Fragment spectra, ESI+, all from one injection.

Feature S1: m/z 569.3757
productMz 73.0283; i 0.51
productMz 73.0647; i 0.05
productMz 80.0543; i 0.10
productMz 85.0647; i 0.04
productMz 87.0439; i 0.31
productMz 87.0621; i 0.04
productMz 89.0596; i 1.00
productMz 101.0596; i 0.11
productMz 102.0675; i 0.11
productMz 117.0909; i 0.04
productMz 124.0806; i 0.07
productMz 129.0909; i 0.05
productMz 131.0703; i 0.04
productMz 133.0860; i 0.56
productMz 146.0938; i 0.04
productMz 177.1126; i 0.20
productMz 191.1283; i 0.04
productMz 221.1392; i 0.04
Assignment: Low-mass fragments fit 129.0909 C7H13O2+, 101.0596 C5H9O2+, 89.0596 C4H9O2+, 87.0439 C4H7O2+, 73.0283 C3H5O2+. Commonly read as 89.0596 (polyethylene glycol unit), though other structures fit. Observed at 8.0 min.

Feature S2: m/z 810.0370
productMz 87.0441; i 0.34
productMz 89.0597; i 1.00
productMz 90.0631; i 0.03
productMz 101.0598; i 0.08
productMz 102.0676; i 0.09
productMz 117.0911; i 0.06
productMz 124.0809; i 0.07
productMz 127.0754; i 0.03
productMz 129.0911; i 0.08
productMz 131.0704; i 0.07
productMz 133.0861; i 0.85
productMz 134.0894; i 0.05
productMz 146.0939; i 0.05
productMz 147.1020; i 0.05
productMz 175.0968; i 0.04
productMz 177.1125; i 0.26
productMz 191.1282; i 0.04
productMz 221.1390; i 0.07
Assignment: Low-mass fragments fit 131.0704 C6H11O3+, 129.0911 C7H13O2+, 117.0911 C6H13O2+, 101.0598 C5H9O2+, 89.0597 C4H9O2+, 87.0441 C4H7O2+. Commonly read as 89.0597 (polyethylene glycol unit), though other structures fit. Observed at 8.1 min.

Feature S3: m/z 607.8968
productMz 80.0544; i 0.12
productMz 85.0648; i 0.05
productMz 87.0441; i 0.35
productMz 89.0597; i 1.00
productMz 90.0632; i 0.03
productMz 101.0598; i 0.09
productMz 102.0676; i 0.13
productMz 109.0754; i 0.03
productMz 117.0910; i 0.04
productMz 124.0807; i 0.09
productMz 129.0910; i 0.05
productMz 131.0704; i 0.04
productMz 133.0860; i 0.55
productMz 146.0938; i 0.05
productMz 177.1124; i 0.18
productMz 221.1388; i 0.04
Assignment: Low-mass fragments fit 101.0598 C5H9O2+, 89.0597 C4H9O2+, 87.0441 C4H7O2+. Commonly read as 89.0597 (polyethylene glycol unit), though other structures fit. Observed at 8.1 min.

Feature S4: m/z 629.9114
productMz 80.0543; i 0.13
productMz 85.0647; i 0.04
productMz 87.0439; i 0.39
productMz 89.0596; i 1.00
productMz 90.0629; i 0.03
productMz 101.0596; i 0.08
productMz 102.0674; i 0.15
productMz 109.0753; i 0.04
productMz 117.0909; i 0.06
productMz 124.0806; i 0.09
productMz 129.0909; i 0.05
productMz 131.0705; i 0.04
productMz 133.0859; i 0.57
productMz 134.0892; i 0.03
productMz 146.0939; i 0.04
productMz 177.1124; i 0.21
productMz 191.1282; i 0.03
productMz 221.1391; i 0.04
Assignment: Low-mass fragments fit 117.0909 C6H13O2+, 101.0596 C5H9O2+, 89.0596 C4H9O2+, 87.0439 C4H7O2+. Commonly read as 89.0596 (polyethylene glycol unit), though other structures fit. Observed at 8.1 min.

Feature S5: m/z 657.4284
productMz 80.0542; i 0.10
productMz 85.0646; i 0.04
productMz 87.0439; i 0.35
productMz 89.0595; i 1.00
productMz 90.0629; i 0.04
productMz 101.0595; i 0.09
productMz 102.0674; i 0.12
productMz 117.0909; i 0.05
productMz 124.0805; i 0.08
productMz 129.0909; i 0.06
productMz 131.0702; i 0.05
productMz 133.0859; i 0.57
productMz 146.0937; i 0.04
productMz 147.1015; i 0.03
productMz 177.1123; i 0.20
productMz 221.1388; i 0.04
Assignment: Low-mass fragments fit 129.0909 C7H13O2+, 101.0595 C5H9O2+, 89.0595 C4H9O2+, 87.0439 C4H7O2+. Commonly read as 89.0595 (polyethylene glycol unit), though other structures fit. Observed at 8.1 min.

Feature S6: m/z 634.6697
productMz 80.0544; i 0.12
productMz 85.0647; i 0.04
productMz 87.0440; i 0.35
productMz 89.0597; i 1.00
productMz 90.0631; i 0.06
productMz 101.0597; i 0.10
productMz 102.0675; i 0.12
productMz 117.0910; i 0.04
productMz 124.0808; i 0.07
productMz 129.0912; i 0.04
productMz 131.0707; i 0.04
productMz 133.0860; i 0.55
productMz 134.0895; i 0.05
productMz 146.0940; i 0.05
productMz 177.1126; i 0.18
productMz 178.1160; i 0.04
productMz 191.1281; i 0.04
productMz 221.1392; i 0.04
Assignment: Low-mass fragments fit 101.0597 C5H9O2+, 89.0597 C4H9O2+, 87.0440 C4H7O2+. Commonly read as 89.0597 (polyethylene glycol unit), though other structures fit. Observed at 8.1 min.

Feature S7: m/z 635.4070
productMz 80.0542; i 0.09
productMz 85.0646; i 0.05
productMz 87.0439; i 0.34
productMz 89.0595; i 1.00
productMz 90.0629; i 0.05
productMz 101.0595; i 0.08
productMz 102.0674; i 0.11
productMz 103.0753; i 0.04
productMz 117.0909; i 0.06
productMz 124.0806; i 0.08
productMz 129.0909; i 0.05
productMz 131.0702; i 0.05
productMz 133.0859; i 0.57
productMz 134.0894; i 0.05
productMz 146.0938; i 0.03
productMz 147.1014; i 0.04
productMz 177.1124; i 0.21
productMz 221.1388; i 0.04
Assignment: Low-mass fragments fit 117.0909 C6H13O2+, 101.0595 C5H9O2+, 89.0595 C4H9O2+, 87.0439 C4H7O2+. Commonly read as 89.0595 (polyethylene glycol unit), though other structures fit. Observed at 8.1 min.

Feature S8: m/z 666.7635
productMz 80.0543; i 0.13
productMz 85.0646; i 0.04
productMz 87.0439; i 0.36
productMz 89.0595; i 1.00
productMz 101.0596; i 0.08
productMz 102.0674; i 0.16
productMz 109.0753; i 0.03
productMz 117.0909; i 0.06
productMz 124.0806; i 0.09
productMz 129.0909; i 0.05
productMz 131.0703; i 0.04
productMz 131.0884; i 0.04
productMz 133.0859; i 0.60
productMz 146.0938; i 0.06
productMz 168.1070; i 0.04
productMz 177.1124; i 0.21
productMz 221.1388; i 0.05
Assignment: Low-mass fragments fit 129.0909 C7H13O2+, 117.0909 C6H13O2+, 101.0596 C5H9O2+, 89.0595 C4H9O2+, 87.0439 C4H7O2+. Commonly read as 89.0595 (polyethylene glycol unit), though other structures fit. Observed at 8.1 min.

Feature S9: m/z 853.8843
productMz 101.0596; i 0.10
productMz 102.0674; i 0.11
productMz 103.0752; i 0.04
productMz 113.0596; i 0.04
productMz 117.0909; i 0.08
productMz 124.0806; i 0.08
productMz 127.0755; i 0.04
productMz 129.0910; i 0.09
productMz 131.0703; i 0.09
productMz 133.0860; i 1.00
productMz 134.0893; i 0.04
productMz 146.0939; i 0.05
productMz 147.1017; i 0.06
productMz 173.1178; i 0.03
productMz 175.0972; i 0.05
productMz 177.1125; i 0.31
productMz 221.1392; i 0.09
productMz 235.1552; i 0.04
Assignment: Low-mass fragments fit 147.1017 C7H15O3+, 131.0703 C6H11O3+, 129.0910 C7H13O2+, 117.0909 C6H13O2+, 101.0596 C5H9O2+. Observed at 8.1 min.

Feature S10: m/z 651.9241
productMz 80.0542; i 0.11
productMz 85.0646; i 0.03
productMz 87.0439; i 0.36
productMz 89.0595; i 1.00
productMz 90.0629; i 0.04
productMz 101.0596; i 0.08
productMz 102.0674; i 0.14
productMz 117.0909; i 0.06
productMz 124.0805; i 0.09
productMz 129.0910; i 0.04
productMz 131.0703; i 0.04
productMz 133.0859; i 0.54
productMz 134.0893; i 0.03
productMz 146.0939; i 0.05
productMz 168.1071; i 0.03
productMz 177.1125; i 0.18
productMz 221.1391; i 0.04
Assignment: Low-mass fragments fit 117.0909 C6H13O2+, 101.0596 C5H9O2+, 89.0595 C4H9O2+, 87.0439 C4H7O2+. Commonly read as 89.0595 (polyethylene glycol unit), though other structures fit. Observed at 8.1 min.

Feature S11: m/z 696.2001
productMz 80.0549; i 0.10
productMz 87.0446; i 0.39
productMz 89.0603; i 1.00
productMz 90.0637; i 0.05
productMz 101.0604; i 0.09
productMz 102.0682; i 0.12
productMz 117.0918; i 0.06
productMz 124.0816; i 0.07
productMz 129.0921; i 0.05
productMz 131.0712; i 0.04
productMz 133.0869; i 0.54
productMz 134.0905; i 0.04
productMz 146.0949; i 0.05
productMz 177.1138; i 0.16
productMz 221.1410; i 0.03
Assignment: Low-mass fragments fit 89.0603 C4H9O2+, 87.0446 C4H7O2+. Commonly read as 89.0603 (polyethylene glycol unit), though other structures fit. Observed at 8.1 min.

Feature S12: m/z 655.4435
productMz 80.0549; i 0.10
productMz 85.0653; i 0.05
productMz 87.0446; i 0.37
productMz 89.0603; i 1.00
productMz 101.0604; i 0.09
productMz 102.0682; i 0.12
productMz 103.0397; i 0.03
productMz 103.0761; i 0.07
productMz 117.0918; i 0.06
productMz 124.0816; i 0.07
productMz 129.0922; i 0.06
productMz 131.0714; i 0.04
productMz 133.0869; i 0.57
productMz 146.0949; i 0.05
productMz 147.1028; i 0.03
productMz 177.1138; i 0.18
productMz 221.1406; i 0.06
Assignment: Low-mass fragments fit 89.0603 C4H9O2+, 87.0446 C4H7O2+. Commonly read as 89.0603 (polyethylene glycol unit), though other structures fit. Observed at 8.1 min.

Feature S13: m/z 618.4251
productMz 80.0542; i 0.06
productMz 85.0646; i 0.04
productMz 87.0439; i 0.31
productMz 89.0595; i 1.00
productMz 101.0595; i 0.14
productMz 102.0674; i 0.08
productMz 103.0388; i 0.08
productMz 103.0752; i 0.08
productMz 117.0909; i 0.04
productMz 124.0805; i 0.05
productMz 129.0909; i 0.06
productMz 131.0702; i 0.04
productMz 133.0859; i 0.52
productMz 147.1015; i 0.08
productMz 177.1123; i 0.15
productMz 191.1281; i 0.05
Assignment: Low-mass fragments fit 147.1015 C7H15O3+, 129.0909 C7H13O2+, 103.0752 C5H11O2+, 103.0388 C4H7O3+, 101.0595 C5H9O2+, 89.0595 C4H9O2+, 87.0439 C4H7O2+. Commonly read as 89.0595 (polyethylene glycol unit), though other structures fit. Observed at 8.1 min.

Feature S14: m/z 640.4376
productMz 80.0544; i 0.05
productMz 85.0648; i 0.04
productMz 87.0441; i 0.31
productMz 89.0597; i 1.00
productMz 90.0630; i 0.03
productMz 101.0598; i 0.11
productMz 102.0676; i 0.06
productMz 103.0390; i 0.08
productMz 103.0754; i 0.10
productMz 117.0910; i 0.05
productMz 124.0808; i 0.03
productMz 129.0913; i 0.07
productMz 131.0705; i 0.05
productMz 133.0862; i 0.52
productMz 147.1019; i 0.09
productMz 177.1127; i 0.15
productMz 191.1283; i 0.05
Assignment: Low-mass fragments fit 147.1019 C7H15O3+, 129.0913 C7H13O2+, 103.0754 C5H11O2+, 103.0390 C4H7O3+, 101.0598 C5H9O2+, 89.0597 C4H9O2+, 87.0441 C4H7O2+. Commonly read as 89.0597 (polyethylene glycol unit), though other structures fit. Observed at 8.1 min.

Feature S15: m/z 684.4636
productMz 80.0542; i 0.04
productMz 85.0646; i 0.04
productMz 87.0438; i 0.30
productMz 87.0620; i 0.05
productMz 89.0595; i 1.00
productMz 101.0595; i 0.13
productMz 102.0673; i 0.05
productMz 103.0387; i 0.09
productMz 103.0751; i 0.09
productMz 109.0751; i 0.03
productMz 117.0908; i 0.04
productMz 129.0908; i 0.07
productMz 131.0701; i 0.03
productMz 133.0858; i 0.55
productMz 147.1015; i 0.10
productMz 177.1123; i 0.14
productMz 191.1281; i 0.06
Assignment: Low-mass fragments fit 147.1015 C7H15O3+, 129.0908 C7H13O2+, 103.0751 C5H11O2+, 103.0387 C4H7O3+, 101.0595 C5H9O2+, 89.0595 C4H9O2+, 87.0438 C4H7O2+. Commonly read as 89.0595 (polyethylene glycol unit), though other structures fit. Tentative formulas, best first: C37H67NO8P+, score 0.11. Observed at 8.1 min.

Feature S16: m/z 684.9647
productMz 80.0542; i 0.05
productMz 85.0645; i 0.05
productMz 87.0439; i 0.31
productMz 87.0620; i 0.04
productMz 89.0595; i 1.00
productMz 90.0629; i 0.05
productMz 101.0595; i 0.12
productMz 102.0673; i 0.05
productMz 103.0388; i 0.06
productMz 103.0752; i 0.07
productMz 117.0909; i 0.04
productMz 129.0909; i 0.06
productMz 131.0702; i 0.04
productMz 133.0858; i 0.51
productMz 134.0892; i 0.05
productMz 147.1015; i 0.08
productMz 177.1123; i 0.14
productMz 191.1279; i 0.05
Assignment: Low-mass fragments fit 147.1015 C7H15O3+, 129.0909 C7H13O2+, 103.0752 C5H11O2+, 103.0388 C4H7O3+, 101.0595 C5H9O2+, 89.0595 C4H9O2+, 87.0439 C4H7O2+. Commonly read as 89.0595 (polyethylene glycol unit), though other structures fit. Observed at 8.1 min.

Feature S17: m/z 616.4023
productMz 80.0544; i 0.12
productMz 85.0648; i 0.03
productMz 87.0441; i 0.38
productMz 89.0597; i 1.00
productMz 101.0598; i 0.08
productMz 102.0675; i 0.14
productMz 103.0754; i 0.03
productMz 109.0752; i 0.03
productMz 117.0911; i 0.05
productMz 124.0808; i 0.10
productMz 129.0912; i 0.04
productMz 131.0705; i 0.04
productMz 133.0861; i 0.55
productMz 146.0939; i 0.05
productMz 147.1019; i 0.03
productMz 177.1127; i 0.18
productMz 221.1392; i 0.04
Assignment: Low-mass fragments fit 117.0911 C6H13O2+, 101.0598 C5H9O2+, 89.0597 C4H9O2+, 87.0441 C4H7O2+. Commonly read as 89.0597 (polyethylene glycol unit), though other structures fit. Observed at 8.2 min.

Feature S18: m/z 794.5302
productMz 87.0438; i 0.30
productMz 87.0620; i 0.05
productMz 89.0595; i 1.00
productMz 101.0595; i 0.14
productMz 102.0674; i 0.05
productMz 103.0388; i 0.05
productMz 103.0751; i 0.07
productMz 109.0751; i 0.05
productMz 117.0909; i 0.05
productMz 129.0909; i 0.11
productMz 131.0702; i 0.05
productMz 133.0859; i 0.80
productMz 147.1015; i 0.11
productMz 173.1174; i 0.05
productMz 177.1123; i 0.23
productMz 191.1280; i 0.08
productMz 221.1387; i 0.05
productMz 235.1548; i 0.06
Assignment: Low-mass fragments fit 147.1015 C7H15O3+, 131.0702 C6H11O3+, 129.0909 C7H13O2+, 117.0909 C6H13O2+, 103.0751 C5H11O2+, 101.0595 C5H9O2+, 89.0595 C4H9O2+, 87.0438 C4H7O2+. Commonly read as 89.0595 (polyethylene glycol unit), though other structures fit. Observed at 8.2 min.

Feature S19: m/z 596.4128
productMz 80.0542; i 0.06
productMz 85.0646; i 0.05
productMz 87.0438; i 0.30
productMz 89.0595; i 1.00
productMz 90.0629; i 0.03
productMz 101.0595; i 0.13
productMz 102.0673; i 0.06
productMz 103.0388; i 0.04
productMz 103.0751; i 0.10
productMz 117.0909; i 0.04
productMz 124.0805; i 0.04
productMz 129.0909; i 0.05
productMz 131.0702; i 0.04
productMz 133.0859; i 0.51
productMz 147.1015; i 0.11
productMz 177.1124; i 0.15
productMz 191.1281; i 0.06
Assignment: Low-mass fragments fit 147.1015 C7H15O3+, 129.0909 C7H13O2+, 103.0751 C5H11O2+, 101.0595 C5H9O2+, 89.0595 C4H9O2+, 87.0438 C4H7O2+. Commonly read as 89.0595 (polyethylene glycol unit), though other structures fit. Observed at 8.2 min.

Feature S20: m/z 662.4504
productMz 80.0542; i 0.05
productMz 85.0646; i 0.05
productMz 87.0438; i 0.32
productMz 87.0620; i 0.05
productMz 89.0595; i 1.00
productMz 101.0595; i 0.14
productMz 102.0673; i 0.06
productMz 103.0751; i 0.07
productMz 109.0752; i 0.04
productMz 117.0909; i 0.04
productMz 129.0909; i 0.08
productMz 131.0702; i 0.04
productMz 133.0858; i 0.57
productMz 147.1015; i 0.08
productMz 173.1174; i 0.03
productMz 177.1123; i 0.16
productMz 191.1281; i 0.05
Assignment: Low-mass fragments fit 147.1015 C7H15O3+, 129.0909 C7H13O2+, 103.0751 C5H11O2+, 101.0595 C5H9O2+, 89.0595 C4H9O2+, 87.0438 C4H7O2+. Commonly read as 89.0595 (polyethylene glycol unit), though other structures fit. Tentative formulas, best first: C34H64NO11+, score 0.19. Observed at 8.2 min.

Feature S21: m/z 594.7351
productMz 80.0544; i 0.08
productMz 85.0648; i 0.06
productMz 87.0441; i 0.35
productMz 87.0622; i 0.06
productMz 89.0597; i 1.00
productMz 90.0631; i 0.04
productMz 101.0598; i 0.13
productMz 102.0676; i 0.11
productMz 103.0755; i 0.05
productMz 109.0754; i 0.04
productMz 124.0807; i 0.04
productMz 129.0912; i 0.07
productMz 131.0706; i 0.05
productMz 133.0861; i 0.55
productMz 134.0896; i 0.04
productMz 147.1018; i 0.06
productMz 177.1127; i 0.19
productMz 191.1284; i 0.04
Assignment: Low-mass fragments fit 147.1018 C7H15O3+, 131.0706 C6H11O3+, 129.0912 C7H13O2+, 101.0598 C5H9O2+, 89.0597 C4H9O2+, 87.0441 C4H7O2+, 85.0648 C5H9O+. Commonly read as 89.0597 (polyethylene glycol unit), though other structures fit. Observed at 8.2 min.

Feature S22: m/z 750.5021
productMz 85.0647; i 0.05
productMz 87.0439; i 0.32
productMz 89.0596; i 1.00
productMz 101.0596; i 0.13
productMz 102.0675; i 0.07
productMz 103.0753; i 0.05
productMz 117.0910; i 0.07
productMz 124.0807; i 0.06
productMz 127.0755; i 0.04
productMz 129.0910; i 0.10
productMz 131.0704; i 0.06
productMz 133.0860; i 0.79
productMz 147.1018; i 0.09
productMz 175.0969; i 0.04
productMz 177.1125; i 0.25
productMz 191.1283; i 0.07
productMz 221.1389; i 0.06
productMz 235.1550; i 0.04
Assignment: Tentative formulas, best first: C38H72NO13+, score 0.50. Under C38H72NO13+: peaks explained: 235.1550 C11H23O5+, 221.1389 C10H21O5+, 191.1283 C9H19O4+, 177.1125 C8H17O4+, 175.0969 C8H15O4+, 147.1018 C7H15O3+, 131.0704 C6H11O3+, 129.0910 C7H13O2+, 127.0755 C7H11O2+, 117.0910 C6H13O2+, 103.0753 C5H11O2+, 101.0596 C5H9O2+, 89.0596 C4H9O2+, 87.0439 C4H7O2+, 85.0647 C5H9O+. Observed at 8.2 min.

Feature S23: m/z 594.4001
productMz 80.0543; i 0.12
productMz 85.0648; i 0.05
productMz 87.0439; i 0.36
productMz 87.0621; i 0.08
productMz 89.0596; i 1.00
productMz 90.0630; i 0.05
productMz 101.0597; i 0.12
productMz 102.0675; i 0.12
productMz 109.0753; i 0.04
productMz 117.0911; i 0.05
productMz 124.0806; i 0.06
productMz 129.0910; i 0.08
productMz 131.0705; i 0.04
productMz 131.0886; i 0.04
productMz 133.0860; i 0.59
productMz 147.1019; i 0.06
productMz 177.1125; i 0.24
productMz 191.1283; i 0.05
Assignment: Low-mass fragments fit 147.1019 C7H15O3+, 129.0910 C7H13O2+, 101.0597 C5H9O2+, 89.0596 C4H9O2+, 87.0439 C4H7O2+. Commonly read as 89.0596 (polyethylene glycol unit), though other structures fit. Tentative formulas, best first: C33H56NO8+, score 0.29. Observed at 8.2 min.

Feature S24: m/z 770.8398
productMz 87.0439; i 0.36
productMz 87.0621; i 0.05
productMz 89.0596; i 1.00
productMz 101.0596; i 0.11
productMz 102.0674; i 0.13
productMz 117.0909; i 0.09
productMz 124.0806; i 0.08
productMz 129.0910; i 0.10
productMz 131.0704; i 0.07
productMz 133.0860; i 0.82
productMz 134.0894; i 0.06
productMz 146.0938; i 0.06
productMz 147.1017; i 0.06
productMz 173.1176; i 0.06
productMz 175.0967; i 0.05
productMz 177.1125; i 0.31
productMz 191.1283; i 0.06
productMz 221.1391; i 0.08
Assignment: Low-mass fragments fit 173.1176 C9H17O3+, 147.1017 C7H15O3+, 131.0704 C6H11O3+, 129.0910 C7H13O2+, 117.0909 C6H13O2+, 101.0596 C5H9O2+, 89.0596 C4H9O2+, 87.0439 C4H7O2+. Commonly read as 89.0596 (polyethylene glycol unit), though other structures fit. Observed at 8.2 min.

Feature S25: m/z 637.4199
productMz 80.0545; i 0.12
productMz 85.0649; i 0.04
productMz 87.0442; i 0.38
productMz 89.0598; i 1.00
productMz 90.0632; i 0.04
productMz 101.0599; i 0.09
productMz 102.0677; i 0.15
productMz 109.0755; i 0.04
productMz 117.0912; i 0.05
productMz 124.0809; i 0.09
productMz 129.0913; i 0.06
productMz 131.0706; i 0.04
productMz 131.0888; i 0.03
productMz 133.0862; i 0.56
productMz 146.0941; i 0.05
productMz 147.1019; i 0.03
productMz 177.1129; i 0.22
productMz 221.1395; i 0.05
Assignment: Low-mass fragments fit 129.0913 C7H13O2+, 117.0912 C6H13O2+, 101.0599 C5H9O2+, 89.0598 C4H9O2+, 87.0442 C4H7O2+. Commonly read as 89.0598 (polyethylene glycol unit), though other structures fit. Observed at 8.3 min.

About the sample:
Sample origin: Escherichia coli
Acquired on: Orbitrap ID-X
Method: Orbitrap ID-X LC-MS/MS
Extract: XAD resin
Medium: M20
Data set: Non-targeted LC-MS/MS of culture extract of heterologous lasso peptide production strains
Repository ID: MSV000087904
